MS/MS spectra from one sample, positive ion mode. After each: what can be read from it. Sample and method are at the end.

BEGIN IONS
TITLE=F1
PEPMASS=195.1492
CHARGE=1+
70.0659 24 C4H8N+
72.0815 45 C4H10N+
81.0705 23 C6H9+
91.0547 18 C7H7+
93.0703 19 C7H9+
95.0497 21 C6H7O+
95.0860 23 C7H11+
105.0703 18 C8H9+
107.0859 37 C8H11+
109.0651 24 C7H9O+
109.1014 22 C8H13+
119.0857 18 C9H11+
123.0443 20
123.0807 25 C8H11O+
133.1013 40 C10H13+
137.0599 26
137.0961 31 C9H13O+
140.0468 97
151.1121 17 C10H15O+
155.0703 100
169.1337 31 C9H17N2O+
179.1061 41
END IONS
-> The ion is C11H19N2O+. This scan alone may not settle the call. Retention 540 s.

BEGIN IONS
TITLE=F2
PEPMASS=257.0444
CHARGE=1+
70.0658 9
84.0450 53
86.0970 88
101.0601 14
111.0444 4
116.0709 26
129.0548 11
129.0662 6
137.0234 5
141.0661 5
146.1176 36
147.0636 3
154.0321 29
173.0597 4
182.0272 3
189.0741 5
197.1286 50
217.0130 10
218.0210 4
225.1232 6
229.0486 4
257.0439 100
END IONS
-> Fragments with one fitting formula: 141.0661 C6H9N2O2+, 137.0234 C7H5O3+, 129.0662 C5H9N2O2+, 129.0548 C6H9O3+, 116.0709 C5H10NO2+, 101.0601 C5H9O2+, 84.0450 C4H6NO+, 70.0658 C4H8N+. Commonly read as 84.0450 (glutamate or glutamine fragment), though other structures fit. Retention 537 s.

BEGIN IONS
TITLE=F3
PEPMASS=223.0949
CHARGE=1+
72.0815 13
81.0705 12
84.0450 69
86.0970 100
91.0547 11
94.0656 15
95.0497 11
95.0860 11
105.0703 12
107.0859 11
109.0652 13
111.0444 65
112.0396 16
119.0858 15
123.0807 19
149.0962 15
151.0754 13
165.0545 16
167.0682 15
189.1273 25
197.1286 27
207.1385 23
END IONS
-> Fragments with one fitting formula: 149.0962 C10H13O+, 123.0807 C8H11O+, 119.0858 C9H11+, 111.0444 C6H7O2+, 109.0652 C7H9O+, 107.0859 C8H11+, 95.0860 C7H11+, 95.0497 C6H7O+, 94.0656 C6H8N+, 86.0970 C5H12N+, 84.0450 C4H6NO+, 81.0705 C6H9+. Commonly read as 86.0970 (leucine or isoleucine immonium), 84.0450 (glutamate or glutamine fragment), though other structures fit. Retention 534 s.

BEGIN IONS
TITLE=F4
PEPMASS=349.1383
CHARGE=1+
70.0659 56 C4H8N+
81.0705 15 C6H9+
86.0970 35 C5H12N+
91.0549 13 C7H7+
95.0495 9 C6H7O+
95.0860 7 C7H11+
98.0606 73 C5H8NO+
105.0705 11 C8H9+
109.0653 9 C7H9O+
109.1016 8 C8H13+
110.0216 9
116.0710 100 C5H10NO2+
120.0811 7 C8H10N+
136.0759 47 C8H10NO+
140.0707 13 C7H10NO2+
160.1332 24
162.0580 10
190.0533 58
206.0813 11 C11H12NO3+
252.1205 20
261.0734 45
289.1236 10
END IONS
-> Best ion formula, uncertain: C17H21N2O6+. This scan alone may not settle the call. Retention 539 s.

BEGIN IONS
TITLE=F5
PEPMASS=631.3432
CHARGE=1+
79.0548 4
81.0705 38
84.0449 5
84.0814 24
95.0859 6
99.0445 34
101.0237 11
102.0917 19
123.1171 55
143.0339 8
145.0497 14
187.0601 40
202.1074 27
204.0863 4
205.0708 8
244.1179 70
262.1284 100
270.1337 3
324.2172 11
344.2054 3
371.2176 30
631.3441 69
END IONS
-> Formula candidates: C30H51N2O12+, score 0.37. Fragments with one fitting formula: 145.0497 C6H9O4+, 123.1171 C9H15+, 102.0917 C5H12NO+, 101.0237 C4H5O3+, 99.0445 C5H7O2+, 95.0859 C7H11+, 84.0814 C5H10N+, 84.0449 C4H6NO+, 81.0705 C6H9+. Commonly read as 84.0814 (lysine or pipecolate immonium), though other structures fit. Retention 543 s.

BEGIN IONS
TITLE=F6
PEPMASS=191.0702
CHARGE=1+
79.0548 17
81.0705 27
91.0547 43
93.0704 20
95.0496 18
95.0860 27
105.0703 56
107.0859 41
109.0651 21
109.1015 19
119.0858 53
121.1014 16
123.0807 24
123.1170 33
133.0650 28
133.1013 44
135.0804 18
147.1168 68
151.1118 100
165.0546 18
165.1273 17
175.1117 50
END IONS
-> The ion is C11H11O3+. Retention 536 s.

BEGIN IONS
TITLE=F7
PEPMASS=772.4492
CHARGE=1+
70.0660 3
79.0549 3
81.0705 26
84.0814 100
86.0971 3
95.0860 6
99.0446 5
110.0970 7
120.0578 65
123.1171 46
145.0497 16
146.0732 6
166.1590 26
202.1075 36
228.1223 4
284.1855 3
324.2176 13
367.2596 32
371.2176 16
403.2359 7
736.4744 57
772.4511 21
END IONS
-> Precursor loses HCl to 736.4744. Fragments with one fitting formula: 166.1590 C11H20N+, 145.0497 C6H9O4+, 123.1171 C9H15+, 110.0970 C7H12N+, 95.0860 C7H11+, 84.0814 C5H10N+, 81.0705 C6H9+. Commonly read as 84.0814 (lysine or pipecolate immonium), though other structures fit. Retention 538 s.

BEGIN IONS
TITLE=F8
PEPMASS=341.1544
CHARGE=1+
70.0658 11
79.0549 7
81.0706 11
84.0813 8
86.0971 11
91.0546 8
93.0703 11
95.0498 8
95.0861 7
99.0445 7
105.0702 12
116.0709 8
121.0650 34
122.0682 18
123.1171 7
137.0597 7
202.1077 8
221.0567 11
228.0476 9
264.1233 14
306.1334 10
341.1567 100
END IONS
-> Fragments with one fitting formula: 123.1171 C9H15+, 121.0650 C8H9O+, 116.0709 C5H10NO2+, 105.0702 C8H9+, 99.0445 C5H7O2+, 95.0861 C7H11+, 95.0498 C6H7O+, 93.0703 C7H9+, 91.0546 C7H7+, 86.0971 C5H12N+, 84.0813 C5H10N+, 79.0549 C6H7+, 70.0658 C4H8N+. Commonly read as 91.0546 (benzyl or tropylium), 86.0971 (leucine or isoleucine immonium), 84.0813 (lysine or pipecolate immonium), though other structures fit. Retention 540 s.

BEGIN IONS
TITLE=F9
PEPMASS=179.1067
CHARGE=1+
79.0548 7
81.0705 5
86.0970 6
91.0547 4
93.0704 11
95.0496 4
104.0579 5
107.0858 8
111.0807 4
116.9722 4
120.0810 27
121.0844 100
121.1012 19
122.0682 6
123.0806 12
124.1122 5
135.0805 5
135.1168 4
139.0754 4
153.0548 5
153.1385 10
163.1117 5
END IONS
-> Fragments with one fitting formula: 123.0806 C8H11O+, 121.1012 C9H13+, 120.0810 C8H10N+, 107.0858 C8H11+, 93.0704 C7H9+, 86.0970 C5H12N+, 79.0548 C6H7+. Commonly read as 120.0810 (phenylalanine immonium), though other structures fit. Retention 544 s.

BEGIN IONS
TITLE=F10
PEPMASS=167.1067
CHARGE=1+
79.0548 14 C6H7+
81.0341 21 C5H5O+
81.0705 56 C6H9+
83.0497 10 C5H7O+
95.0496 19 C6H7O+
95.0860 31 C7H11+
105.0702 10 C8H9+
109.0287 35 C6H5O2+
109.0651 66 C7H9O+
109.1015 21 C8H13+
111.0444 100 C6H7O2+
111.0807 10 C7H11O+
113.0600 21 C6H9O2+
123.0806 34 C8H11O+
123.1170 21 C9H15+
125.0599 20 C7H9O2+
125.0962 15 C8H13O+
127.0392 12
137.0233 22
141.0546 33
151.0755 11 C9H11O2+
151.1118 25
END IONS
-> Likely formula C10H14O2 ([M+H]+, ion C10H15O2+). Retention 536 s.

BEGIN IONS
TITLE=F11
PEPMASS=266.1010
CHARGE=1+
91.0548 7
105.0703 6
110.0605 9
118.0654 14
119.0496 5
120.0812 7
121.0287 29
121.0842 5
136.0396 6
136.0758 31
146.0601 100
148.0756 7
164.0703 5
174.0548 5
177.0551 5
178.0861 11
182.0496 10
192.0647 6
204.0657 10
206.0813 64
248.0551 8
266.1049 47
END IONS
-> Precursor loses C2H4O2 to 206.0813. Fragments with one fitting formula: 148.0756 C9H10NO+, 146.0601 C9H8NO+, 136.0758 C8H10NO+, 120.0812 C8H10N+, 118.0654 C8H8N+, 110.0605 C6H8NO+, 105.0703 C8H9+, 91.0548 C7H7+. Commonly read as 136.0758 (tyrosine immonium), though other structures fit. Retention 535 s.

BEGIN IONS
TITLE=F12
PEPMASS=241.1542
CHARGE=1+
70.0294 8 C3H4NO+
70.0659 10 C4H8N+
81.0704 10 C6H9+
84.0450 7 C4H6NO+
86.0970 100 C5H12N+
91.0547 5 C7H7+
98.0241 29 C4H4NO2+
98.0968 8 C6H12N+
102.0554 9 C4H8NO2+
109.0652 6 C7H9O+
111.0444 5 C6H7O2+
127.0509 8 C5H7N2O2+
137.0598 9 C8H9O2+
141.0672 7 C6H9N2O2+
165.0547 5
172.0063 71
183.0224 57
183.1130 60 C9H15N2O2+
184.0063 6
187.0594 9
197.1292 9 C10H17N2O2+
211.0173 6
END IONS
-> Best ion formula, uncertain: C12H21N2O3+. This scan alone may not settle the call. Retention 543 s.

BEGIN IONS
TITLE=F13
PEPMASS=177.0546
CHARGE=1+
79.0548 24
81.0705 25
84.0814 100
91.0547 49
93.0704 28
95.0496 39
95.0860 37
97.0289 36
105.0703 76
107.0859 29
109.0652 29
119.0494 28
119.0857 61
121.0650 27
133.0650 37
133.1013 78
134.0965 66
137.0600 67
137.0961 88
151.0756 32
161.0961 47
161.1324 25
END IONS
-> Precursor loses CO2 to 133.0650, C3H2O3 to 91.0547. Fragments with one fitting formula: 121.0650 C8H9O+, 105.0703 C8H9+, 97.0289 C5H5O2+, 95.0496 C6H7O+, 93.0704 C7H9+, 91.0547 C7H7+, 81.0705 C6H9+, 79.0548 C6H7+. Commonly read as 91.0547 (benzyl or tropylium), though other structures fit. Retention 535 s.

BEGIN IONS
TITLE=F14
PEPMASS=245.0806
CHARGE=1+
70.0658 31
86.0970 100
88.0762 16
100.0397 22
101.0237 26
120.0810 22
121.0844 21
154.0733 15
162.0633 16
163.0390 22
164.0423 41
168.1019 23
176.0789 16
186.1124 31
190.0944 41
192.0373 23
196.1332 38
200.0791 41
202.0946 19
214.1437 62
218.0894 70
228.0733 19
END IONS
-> Fragments with one fitting formula: 101.0237 C4H5O3+, 100.0397 C4H6NO2+, 88.0762 C4H10NO+, 86.0970 C5H12N+. Commonly read as 86.0970 (leucine or isoleucine immonium), though other structures fit. Retention 545 s.

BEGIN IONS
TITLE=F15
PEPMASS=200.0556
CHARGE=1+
81.0705 34 C6H9+
84.0450 64 C4H6NO+
86.0607 51 C4H8NO+
86.0970 39
96.0449 100 C5H6NO+
98.0606 29 C5H8NO+
109.0652 28 C7H9O+
109.1016 27
110.0605 18 C6H8NO+
112.0397 49 C5H6NO2+
126.0376 18
126.0552 76 C6H8NO2+
126.0916 65
130.0500 65 C5H8NO3+
137.0962 30
138.0551 19 C7H8NO2+
140.0706 20
154.0322 44
154.0862 21
154.1225 25
165.0911 29
172.0433 25
END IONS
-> [M+H]+ of C8H9NO5; best candidate, uncertain: Clavulanic acid, O=C(O)C1C(=CCO)OC2CC(=O)N21. Retention 534 s.
Possible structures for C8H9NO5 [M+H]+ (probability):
- Clavulanic acid, O=C(O)C1C(=CCO)OC2CC(=O)N21, p=0.58
- COC=C1OC2CC(=O)N2C1C(=O)O, p=0.04
- something else, p=0.38

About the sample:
Study organism: Streptomyces
Mass spectrometer: Q Exactive
Study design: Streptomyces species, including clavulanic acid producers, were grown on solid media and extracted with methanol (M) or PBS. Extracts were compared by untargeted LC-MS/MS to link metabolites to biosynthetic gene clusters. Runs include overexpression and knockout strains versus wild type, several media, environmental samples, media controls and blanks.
Sample metadata: extract: methanol
Dataset: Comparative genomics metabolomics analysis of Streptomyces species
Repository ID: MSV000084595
